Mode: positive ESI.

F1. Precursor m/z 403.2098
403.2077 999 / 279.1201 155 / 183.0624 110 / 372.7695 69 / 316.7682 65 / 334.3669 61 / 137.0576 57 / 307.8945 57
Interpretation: Ion formula probably C21H32NaO6+. A better scan would help confirm this. Estimated probability 0.51. RT = 4.5 min.
Assigned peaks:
- 137.0576 = C6H10NaO2+
- 183.0624 = C7H12NaO4+
- 279.1201 = C13H20NaO5+
- 403.2077 = C21H32NaO6+ (precursor)

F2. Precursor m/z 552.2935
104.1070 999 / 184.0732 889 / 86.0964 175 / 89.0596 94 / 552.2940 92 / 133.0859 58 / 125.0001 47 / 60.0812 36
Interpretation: Tentative formulas, best first: C25H47NO10P+, score 0.63; C30H43NNaO7+, score 0.28; C27H47KNO8+, score 0.08. Assuming C25H47NO10P+: main product ions: 184.0732 C5H15NO4P+, 133.0859 C6H13O3+, 125.0001 C2H6O4P+, 104.1070 C5H14NO+, 89.0596 C4H9O2+, 86.0964 C5H12N+. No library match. RT = 4.1 min

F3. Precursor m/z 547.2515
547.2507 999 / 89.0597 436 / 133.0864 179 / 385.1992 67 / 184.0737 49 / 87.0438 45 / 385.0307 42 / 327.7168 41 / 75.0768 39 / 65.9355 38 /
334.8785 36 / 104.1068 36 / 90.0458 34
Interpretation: Ion formula probably C27H40NaO10+. Estimated probability 0.68. RT = 4.8 min.
Assigned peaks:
- 87.0438 = C4H7O2+
- 89.0597 = C4H9O2+
- 133.0864 = C6H13O3+
- 184.0737 = C9H12O4+•
- 385.1992 = C21H30NaO5+
- 547.2507 = C27H40NaO10+ (precursor)
Structure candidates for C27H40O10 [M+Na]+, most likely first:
- CC12CCC(=O)C=C1CCC1C2C(O)CC2(C)C1CCC2(O)C(=O)COC1OC(CO)C(O)C(O)C1O (0.11)
- other (0.89)

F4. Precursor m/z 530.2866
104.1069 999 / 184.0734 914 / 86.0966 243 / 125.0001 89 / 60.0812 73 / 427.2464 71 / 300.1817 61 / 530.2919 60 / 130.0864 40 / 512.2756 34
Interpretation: Tentative formulas, best first: C26H45NO8P+, score 0.86; C31H41NNaO5+, score 0.09. The first would be C26H44NO8P as [M+H]+. Assuming C26H45NO8P+: fragments: 184.0734 C5H15NO4P+, 125.0001 C2H6O4P+, 104.1069 C5H14NO+, 86.0966 C5H12N+, 60.0812 C3H10N+. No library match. RT = 4.6 min

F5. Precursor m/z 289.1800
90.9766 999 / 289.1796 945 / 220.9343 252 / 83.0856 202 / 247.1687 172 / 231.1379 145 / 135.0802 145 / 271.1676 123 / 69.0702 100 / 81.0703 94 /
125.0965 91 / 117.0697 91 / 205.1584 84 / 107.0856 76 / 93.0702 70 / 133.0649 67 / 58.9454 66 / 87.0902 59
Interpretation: Composition C18H25O3+; not identified further. RT = 4.5 min

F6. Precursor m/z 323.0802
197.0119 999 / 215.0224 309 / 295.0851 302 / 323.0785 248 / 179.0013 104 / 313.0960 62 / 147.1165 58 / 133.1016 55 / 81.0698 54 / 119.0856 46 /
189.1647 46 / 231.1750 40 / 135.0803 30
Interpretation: Likely metal adduct ion. Estimated probability 0.71. RT = 4.3 min

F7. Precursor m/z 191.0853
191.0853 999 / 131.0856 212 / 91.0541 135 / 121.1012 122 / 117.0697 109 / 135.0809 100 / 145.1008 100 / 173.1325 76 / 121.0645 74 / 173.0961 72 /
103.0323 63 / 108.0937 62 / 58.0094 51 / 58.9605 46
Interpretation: Composition C15H11+; not identified further. May be an in-source fragment. RT = 4.5 min

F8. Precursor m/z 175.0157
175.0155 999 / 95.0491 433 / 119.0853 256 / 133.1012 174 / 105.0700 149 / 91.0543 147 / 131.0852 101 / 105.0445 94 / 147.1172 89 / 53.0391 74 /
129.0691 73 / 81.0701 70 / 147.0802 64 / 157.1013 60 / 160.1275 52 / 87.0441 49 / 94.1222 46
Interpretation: Ion formula probably C8H8KO2+. This ion alone may not settle the call. RT = 4.5 min

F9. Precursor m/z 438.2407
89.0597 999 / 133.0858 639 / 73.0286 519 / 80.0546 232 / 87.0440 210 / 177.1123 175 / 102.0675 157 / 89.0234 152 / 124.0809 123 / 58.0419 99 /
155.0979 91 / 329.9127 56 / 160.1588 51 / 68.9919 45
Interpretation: Fragments with one fitting formula: 133.0858 C6H13O3+, 89.0597 C4H9O2+, 89.0234 C3H5O3+, 87.0440 C4H7O2+, 73.0286 C3H5O2+. Formula: undetermined. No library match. RT = 3.9 min

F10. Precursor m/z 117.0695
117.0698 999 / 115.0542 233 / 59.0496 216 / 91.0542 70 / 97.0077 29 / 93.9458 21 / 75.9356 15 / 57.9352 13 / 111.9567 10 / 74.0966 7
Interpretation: Composition C9H9+; not identified further. A better scan would help confirm this. RT = 4.4 min

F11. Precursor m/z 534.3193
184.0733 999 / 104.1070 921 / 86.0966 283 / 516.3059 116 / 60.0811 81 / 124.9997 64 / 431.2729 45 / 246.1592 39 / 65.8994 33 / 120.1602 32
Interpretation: Likely the lipid PC 18:2 (C26H48NO8P, [M+H]+). Estimated probability 0.88. RT = 4.8 min.
Assigned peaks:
- 60.0811 = C3H10N+
- 86.0966 = C5H12N+
- 104.1070 = C5H14NO+
- 124.9997 = C2H6O4P+
- 184.0733 = C5H15NO4P+

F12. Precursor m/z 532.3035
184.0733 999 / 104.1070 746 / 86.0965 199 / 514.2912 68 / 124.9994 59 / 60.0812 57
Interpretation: Likely the lipid PC 18:3 (C26H46NO8P, [M+H]+). Estimated probability 0.74. RT = 4.6 min.
Assigned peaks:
- 60.0812 = C3H10N+
- 86.0965 = C5H12N+
- 104.1070 = C5H14NO+
- 124.9994 = C2H6O4P+
- 184.0733 = C5H15NO4P+
- 514.2912 = C26H45NO7P+ loss of H2O

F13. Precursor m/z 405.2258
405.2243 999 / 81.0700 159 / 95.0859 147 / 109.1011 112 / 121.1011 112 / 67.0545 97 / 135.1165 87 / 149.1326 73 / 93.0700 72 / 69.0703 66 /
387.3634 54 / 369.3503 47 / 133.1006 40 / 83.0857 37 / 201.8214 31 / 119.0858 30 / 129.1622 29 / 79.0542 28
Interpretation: Ion formula probably C21H34NaO6+. This ion alone may not settle the call. Estimated probability 0.50. RT = 4.6 min.
Assigned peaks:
- 67.0545 = C5H7+
- 69.0703 = C5H9+
- 79.0542 = C6H7+
- 81.0700 = C6H9+
- 83.0857 = C6H11+
- 93.0700 = C7H9+
- 95.0859 = C7H11+
- 109.1011 = C8H13+
- 119.0858 = C9H11+
- 121.1011 = C9H13+
- 133.1006 = C10H13+
- 135.1165 = C10H15+
- 149.1326 = C11H17+
- 405.2243 = C21H34NaO6+ (precursor)

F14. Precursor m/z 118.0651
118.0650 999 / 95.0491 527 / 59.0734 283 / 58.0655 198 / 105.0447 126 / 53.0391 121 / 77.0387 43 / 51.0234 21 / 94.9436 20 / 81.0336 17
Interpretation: Ion formula probably C8H8N+. RT = 4.3 min

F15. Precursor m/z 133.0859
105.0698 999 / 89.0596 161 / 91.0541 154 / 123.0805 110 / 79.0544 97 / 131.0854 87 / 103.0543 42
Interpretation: Composition C6H13O3+; not identified further. May be an in-source fragment. RT = 3.8 min

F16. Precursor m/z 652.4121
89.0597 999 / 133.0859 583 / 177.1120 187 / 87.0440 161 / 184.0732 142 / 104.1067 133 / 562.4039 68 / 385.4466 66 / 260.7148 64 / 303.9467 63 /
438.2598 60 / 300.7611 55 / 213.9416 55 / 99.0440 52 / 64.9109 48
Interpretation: Tentatively HO-PEG14-OH, OCCOCCOCCOCCOCCOCCOCCOCCOCCOCCOCCOCCOCCOCCO (C28H58O15, [M+NH4]+). Class: Organooxygen compounds. Estimated probability 0.60. RT = 4.3 min.
Assigned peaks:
- 87.0440 = C4H7O2+
- 89.0597 = C4H9O2+
- 99.0440 = C5H7O2+
- 133.0859 = C6H13O3+
- 177.1120 = C8H17O4+
- 184.0732 = C9H12O4+•
Structure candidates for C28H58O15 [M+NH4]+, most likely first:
- HO-PEG14-OH, OCCOCCOCCOCCOCCOCCOCCOCCOCCOCCOCCOCCOCCOCCO (0.60)
- other (0.40)

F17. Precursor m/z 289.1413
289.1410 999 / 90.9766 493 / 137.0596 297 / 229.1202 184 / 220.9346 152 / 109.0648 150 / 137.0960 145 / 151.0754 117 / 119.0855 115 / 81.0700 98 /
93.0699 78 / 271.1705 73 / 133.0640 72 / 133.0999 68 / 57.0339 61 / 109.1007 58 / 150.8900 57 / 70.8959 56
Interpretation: Ion formula probably C15H22NaO4+. This ion alone may not settle the call. Estimated probability 0.82. RT = 4.2 min.
Assigned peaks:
- 57.0339 = C3H5O+
- 81.0700 = C6H9+
- 93.0699 = C7H9+
- 109.0648 = C7H9O+
- 109.1007 = C8H13+
- 119.0855 = C9H11+
- 133.0640 = C9H9O+
- 137.0596 = C8H9O2+
- 137.0960 = C9H13O+
- 151.0754 = C9H11O2+
- 229.1202 = C13H18NaO2+ loss of C2H4O2
- 289.1410 = C15H22NaO4+ (precursor)

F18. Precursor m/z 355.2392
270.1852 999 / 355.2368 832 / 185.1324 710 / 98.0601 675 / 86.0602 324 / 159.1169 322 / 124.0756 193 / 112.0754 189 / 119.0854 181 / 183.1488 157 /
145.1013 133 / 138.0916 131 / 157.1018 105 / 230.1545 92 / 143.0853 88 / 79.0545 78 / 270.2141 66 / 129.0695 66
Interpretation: Ion formula probably C22H31N2O2+. Estimated probability 0.82. RT = 4.9 min.
Assigned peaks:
- 79.0545 = C6H7+
- 86.0602 = C4H8NO+
- 98.0601 = C5H8NO+
- 112.0754 = C6H10NO+
- 119.0854 = C9H11+
- 124.0756 = C7H10NO+
- 129.0695 = C10H9+
- 138.0916 = C8H12NO+
- 143.0853 = C11H11+
- 145.1013 = C11H13+
- 157.1018 = C12H13+
- 159.1169 = C12H15+
- 183.1488 = C10H19N2O+
- 185.1324 = C14H17+
- 230.1545 = C15H20NO+
- 270.1852 = C18H24NO+ loss of C4H7NO
- 355.2368 = C22H31N2O2+ (precursor)

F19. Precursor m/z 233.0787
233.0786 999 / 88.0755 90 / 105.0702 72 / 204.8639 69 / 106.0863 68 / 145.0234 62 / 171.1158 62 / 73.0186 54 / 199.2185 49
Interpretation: Ion formula probably C11H14NaO4+. A better scan would help confirm this. RT = 3.9 min

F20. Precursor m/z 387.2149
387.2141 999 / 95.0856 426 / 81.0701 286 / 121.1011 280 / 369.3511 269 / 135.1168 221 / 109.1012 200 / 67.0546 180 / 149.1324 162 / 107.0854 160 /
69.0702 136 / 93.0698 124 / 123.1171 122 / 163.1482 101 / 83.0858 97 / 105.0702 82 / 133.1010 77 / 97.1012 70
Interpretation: Ion formula probably C21H32NaO5+. This ion alone may not settle the call. Estimated probability 0.69. RT = 4.6 min.
Assigned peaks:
- 67.0546 = C5H7+
- 69.0702 = C5H9+
- 81.0701 = C6H9+
- 83.0858 = C6H11+
- 93.0698 = C7H9+
- 95.0856 = C7H11+
- 97.1012 = C7H13+
- 105.0702 = C8H9+
- 107.0854 = C8H11+
- 109.1012 = C8H13+
- 121.1011 = C9H13+
- 123.1171 = C9H15+
- 133.1010 = C10H13+
- 135.1168 = C10H15+
- 149.1324 = C11H17+
- 163.1482 = C12H19+
- 387.2141 = C21H32NaO5+ (precursor)

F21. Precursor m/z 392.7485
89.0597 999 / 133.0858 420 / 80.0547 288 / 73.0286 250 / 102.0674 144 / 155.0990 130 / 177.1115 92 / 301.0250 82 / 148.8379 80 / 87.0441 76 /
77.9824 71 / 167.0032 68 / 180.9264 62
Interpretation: Fragments with one fitting formula: 133.0858 C6H13O3+, 89.0597 C4H9O2+, 87.0441 C4H7O2+, 73.0286 C3H5O2+. Formula: undetermined. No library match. RT = 3.7 min

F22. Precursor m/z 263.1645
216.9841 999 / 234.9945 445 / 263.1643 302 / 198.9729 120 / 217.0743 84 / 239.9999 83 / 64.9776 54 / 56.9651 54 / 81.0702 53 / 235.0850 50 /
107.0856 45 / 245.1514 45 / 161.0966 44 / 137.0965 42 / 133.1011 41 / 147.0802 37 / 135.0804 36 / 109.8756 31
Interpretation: Composition C16H23O3+; not identified further. A better scan would help confirm this. Some main peaks are unassigned, so the spectrum may be mixed. RT = 4.7 min

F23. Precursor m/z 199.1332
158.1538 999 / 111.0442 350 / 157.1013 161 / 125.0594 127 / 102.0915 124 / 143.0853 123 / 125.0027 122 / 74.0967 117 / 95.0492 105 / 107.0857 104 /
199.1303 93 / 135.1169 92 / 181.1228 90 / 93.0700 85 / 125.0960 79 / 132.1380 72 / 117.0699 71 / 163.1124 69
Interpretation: C11H19O3+; most likely C11H18O3 as [M+H]+. No structure assigned. RT = 4.6 min

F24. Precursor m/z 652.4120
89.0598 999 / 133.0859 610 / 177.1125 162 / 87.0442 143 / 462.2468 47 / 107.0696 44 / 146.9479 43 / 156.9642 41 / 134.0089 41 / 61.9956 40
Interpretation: Likely HO-PEG14-OH, OCCOCCOCCOCCOCCOCCOCCOCCOCCOCCOCCOCCOCCOCCO (C28H58O15, [M+NH4]+). Class: Organooxygen compounds. Estimated probability 0.85. RT = 3.9 min.
Assigned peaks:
- 87.0442 = C4H7O2+
- 89.0598 = C4H9O2+
- 107.0696 = C4H11O3+
- 133.0859 = C6H13O3+
- 177.1125 = C8H17O4+
Structure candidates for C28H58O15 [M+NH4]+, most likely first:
- HO-PEG14-OH, OCCOCCOCCOCCOCCOCCOCCOCCOCCOCCOCCOCCOCCOCCO (0.85)
- other (0.15)

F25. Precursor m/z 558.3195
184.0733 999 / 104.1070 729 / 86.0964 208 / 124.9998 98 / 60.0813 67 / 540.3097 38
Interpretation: A weak lead: LPC 20:5;O, C28H48NO8P, [M+H]+. Estimated probability 0.67. RT = 4.8 min.
Assigned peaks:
- 60.0813 = C3H10N+
- 86.0964 = C5H12N+
- 104.1070 = C5H14NO+
- 124.9998 = C2H6O4P+
- 184.0733 = C5H15NO4P+

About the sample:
Source given for the study: environmental samples
Mass spectrometer: Q Exactive
Preparation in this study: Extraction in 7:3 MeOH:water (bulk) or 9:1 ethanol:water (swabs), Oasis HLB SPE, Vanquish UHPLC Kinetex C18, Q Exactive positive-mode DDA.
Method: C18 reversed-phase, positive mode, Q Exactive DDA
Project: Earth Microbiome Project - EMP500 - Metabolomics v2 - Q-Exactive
